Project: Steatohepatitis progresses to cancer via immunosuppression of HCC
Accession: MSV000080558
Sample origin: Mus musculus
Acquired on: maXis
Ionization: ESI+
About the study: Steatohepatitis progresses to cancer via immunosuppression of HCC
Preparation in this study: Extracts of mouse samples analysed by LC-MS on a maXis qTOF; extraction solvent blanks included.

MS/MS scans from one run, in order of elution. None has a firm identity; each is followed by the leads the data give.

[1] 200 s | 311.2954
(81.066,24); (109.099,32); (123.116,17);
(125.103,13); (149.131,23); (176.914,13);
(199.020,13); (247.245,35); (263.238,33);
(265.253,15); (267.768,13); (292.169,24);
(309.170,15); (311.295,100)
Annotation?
Neutral losses: C2H6O to 265.253. Tentative composition C20H39O2+.

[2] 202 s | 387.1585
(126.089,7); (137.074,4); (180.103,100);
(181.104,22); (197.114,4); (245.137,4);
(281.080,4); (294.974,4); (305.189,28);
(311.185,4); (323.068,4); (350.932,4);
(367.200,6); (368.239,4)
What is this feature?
Candidate ion formulas, none certain: C20H24ClN4O2+ (score 0.29, explains 58%).

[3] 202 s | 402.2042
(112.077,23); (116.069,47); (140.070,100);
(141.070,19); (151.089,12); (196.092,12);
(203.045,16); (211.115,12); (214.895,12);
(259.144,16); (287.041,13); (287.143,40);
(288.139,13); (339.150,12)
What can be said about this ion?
Likely formula C21H27N3O5 ([M+H]+, ion C21H28N3O5+). This scan alone may not settle the call. Estimated probability 0.77.

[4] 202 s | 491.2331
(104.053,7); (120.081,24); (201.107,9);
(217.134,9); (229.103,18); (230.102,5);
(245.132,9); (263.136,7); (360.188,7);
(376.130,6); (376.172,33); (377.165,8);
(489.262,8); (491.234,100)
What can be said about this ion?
Likely formula C24H34N4O5S ([M+H]+, ion C24H35N4O5S+). Estimated probability 0.75.
Ranked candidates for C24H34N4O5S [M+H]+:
- CSCCC(N)C(=O)N1CCCC1C(=O)NC(Cc1ccccc1)C(=O)N1CCCC1C(=O)O (in silico) (11%)
- CSCCC(NC(=O)C1CCCN1)C(=O)NC(Cc1ccccc1)C(=O)N1CCCC1C(=O)O (in silico) (3%)
- something else (86%)

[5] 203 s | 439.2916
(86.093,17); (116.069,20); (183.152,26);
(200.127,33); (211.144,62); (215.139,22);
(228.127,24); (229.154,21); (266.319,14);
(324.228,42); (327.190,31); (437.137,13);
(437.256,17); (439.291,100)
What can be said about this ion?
Likely formula C22H38N4O5 ([M+H]+, ion C22H39N4O5+). Likely class: Polypeptides. This scan alone may not settle the call. Estimated probability 0.92.
Ranked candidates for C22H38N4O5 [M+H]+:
- CCC(C)C(N)C(=O)N1CCCC1C(=O)NC(CC(C)C)C(=O)N1CCCC1C(=O)O (in silico) (4%)
- CC(C)CC(N)C(=O)N1CCCC1C(=O)NC(CC(C)C)C(=O)N1CCCC1C(=O)O (in silico) (4%)
- CCC(C)C(NC(=O)C1CCCN1C(=O)C(N)CC(C)C)C(=O)N1CCCC1C(=O)O (in silico) (3%)
- something else (89%)

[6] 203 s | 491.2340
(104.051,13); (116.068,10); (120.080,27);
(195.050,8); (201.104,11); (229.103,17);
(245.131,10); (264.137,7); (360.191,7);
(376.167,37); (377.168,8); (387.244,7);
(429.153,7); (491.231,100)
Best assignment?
Tentative composition C24H35N4O5S+. Estimated probability 0.58.

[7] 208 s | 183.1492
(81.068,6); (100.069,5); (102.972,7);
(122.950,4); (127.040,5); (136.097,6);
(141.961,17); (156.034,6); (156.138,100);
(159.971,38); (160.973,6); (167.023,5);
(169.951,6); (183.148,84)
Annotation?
Neutral losses: HCN to 156.138. Likely formula C10H18N2O ([M+H]+, ion C10H19N2O+). This scan alone may not settle the call. Estimated probability 0.86.

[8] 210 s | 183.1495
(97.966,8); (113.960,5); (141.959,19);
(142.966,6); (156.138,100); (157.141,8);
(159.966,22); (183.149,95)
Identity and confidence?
Neutral losses: HCN to 156.138. Likely formula C10H18N2O ([M+H]+, ion C10H19N2O+). This scan alone may not settle the call. Estimated probability 0.82.

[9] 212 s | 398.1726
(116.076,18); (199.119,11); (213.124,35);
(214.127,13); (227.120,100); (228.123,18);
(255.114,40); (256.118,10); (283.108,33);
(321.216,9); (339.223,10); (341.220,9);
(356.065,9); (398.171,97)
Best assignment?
Likely formula C21H23N3O5 ([M+H]+, ion C21H24N3O5+). This scan alone may not settle the call. Estimated probability 0.76.
Ranked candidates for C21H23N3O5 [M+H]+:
- O=C(Cc1c[nH]c2ccccc12)C(=O)N1CCCC1C(=O)N1CCCC1C(=O)O (in silico) (15%)
- something else (85%)

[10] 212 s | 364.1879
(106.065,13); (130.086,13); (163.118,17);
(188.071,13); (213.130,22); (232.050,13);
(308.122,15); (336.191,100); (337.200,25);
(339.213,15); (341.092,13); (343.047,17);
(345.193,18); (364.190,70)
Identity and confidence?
Neutral losses: CO to 336.191. Tentative composition C18H26N3O5+. This scan alone may not settle the call.

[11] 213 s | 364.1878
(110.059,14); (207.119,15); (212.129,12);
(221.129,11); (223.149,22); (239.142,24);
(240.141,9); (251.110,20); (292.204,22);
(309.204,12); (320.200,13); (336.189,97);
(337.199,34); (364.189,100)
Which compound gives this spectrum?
Neutral losses: CO2 to 320.200. Tentative composition C18H26N3O5+. This scan alone may not settle the call. Estimated probability 0.90.

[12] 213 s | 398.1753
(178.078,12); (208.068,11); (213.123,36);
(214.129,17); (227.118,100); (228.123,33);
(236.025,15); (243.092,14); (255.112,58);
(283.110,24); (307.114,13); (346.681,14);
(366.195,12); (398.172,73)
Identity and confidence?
Neutral losses: C3H9NO2 to 307.114. Likely formula C21H23N3O5 ([M+H]+, ion C21H24N3O5+). Likely class: Carboxylic acids and derivatives. This scan alone may not settle the call. Estimated probability 0.83.

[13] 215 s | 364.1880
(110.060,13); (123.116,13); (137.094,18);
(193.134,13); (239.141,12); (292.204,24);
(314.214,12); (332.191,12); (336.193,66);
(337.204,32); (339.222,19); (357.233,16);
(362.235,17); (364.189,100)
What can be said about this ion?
Neutral losses: CO to 336.193. Tentative composition C18H26N3O5+. This scan alone may not settle the call. Estimated probability 0.87.

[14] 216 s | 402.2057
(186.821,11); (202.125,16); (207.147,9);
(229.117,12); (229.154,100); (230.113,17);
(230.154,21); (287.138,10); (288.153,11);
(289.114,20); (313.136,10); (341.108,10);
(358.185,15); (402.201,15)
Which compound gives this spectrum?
Likely formula C18H31N3O5S ([M+H]+, ion C18H32N3O5S+). This scan alone may not settle the call. Estimated probability 0.78.

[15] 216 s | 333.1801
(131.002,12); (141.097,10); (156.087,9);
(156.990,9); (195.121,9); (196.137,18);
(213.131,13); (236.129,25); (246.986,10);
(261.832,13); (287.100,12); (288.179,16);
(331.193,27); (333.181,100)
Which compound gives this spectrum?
Tentative composition C16H26N2NaO4+. This scan alone may not settle the call.

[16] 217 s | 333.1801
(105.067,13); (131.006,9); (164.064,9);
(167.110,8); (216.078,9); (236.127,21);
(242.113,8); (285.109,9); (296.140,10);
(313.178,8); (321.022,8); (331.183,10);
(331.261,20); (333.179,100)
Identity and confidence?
Tentative composition C16H26N2NaO4+. This scan alone may not settle the call.

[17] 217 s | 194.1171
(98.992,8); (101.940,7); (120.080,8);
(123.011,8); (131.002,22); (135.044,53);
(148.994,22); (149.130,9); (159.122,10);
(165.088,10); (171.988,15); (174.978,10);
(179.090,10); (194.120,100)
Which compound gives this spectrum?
Neutral losses: C3H9N to 135.044. Tentative composition C11H16NO2+.

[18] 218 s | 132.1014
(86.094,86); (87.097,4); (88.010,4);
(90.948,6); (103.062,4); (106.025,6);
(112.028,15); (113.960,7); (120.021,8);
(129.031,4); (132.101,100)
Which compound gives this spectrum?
The ion is C6H14NO2+. This scan alone may not settle the call.

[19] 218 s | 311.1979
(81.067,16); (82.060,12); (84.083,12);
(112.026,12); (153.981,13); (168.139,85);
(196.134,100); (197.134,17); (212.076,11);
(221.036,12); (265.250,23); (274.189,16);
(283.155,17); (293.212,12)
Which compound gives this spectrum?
Likely formula C16H26N2O4 ([M+H]+, ion C16H27N2O4+). This scan alone may not settle the call. Estimated probability 0.73.

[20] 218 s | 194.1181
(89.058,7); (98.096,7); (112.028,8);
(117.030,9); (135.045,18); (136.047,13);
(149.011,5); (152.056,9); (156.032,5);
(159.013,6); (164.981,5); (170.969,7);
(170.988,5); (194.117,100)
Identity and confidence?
Neutral losses: C3H9N to 135.045. Tentative composition C11H16NO2+. This scan alone may not settle the call.

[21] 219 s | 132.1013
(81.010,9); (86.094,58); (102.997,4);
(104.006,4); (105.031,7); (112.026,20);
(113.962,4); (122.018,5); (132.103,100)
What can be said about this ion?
Tentative composition C6H14NO2+.

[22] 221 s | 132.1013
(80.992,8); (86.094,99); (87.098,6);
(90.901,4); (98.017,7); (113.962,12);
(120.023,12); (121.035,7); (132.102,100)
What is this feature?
The ion is C6H14NO2+. This scan alone may not settle the call.

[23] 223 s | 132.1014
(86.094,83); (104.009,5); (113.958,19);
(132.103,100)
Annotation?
The ion is C6H14NO2+.

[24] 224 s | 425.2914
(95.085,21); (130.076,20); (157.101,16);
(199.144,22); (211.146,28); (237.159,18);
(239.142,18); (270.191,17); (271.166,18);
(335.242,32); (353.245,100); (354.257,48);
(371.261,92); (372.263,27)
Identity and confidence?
Neutral losses: 3 H2O to 371.261. Tentative composition C24H41O6+. Likely class: Steroids and steroid derivatives. Estimated probability 0.83.
Ranked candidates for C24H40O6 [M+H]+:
- CC(CCC(=O)O)C1CCC2C3C(O)CC4CCC(O)C(O)C4(C)C3CC(O)C12C (6%)
- CC(CCC(=O)O)C1CCC2C3C(O)C(O)C4CCC(O)CC4(C)C3CC(O)C12C (4%)
- something else (90%)

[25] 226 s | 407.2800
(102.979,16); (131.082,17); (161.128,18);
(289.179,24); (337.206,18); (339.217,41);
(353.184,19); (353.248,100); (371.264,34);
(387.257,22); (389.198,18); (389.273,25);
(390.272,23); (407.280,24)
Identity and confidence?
Neutral losses: 3 H2O to 353.248, C5H8 to 339.217. Tentative composition C24H39O5+. Some main peaks are unassigned, so the spectrum may be mixed.

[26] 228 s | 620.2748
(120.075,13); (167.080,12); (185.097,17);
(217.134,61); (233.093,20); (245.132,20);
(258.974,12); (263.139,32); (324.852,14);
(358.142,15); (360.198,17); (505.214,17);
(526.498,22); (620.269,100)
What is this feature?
Likely formula C29H41N5O8S ([M+H]+, ion C29H42N5O8S+). Likely class: Polypeptides. This scan alone may not settle the call. Estimated probability 0.88.
Ranked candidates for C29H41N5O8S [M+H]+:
- CSCCC(NC(=O)C(N)CCC(=O)O)C(=O)N1CCCC1C(=O)NC(Cc1ccccc1)C(=O)N1CCCC1C(=O)O (in silico) (19%)
- something else (81%)

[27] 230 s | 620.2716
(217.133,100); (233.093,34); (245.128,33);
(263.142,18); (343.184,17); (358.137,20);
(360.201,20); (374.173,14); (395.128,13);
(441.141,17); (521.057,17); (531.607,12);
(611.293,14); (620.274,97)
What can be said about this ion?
Likely formula C29H41N5O8S ([M+H]+, ion C29H42N5O8S+). This scan alone may not settle the call. Estimated probability 0.77.
Ranked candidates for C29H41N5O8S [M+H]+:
- CSCCC(NC(=O)C(N)CCC(=O)O)C(=O)N1CCCC1C(=O)NC(Cc1ccccc1)C(=O)N1CCCC1C(=O)O (in silico) (16%)
- something else (84%)

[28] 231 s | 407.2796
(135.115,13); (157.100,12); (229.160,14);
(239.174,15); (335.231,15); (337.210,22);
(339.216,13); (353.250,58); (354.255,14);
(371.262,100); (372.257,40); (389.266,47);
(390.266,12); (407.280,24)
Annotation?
Neutral losses: H2O to 389.266, 3 H2O to 353.250, C5H8 to 339.216. The ion is C24H39O5+.

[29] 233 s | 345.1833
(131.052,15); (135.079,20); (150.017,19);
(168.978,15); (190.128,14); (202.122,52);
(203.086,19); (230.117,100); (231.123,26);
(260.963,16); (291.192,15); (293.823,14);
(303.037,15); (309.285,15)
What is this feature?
Tentative composition C19H25N2O4+. This scan alone may not settle the call.
